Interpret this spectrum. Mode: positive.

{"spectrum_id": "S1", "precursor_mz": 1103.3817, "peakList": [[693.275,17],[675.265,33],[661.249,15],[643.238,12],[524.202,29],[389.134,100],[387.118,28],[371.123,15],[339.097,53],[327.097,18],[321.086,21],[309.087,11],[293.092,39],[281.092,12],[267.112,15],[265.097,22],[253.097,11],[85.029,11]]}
Low-mass fragments fit 85.029 C4H5O2+. Collision energy 27.5.

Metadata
Species named by the depositors: Carica papaya
MS platform: Q Exactive
Project: Reference metabolome of Carica papaya, several tissues, redundant spectra removed
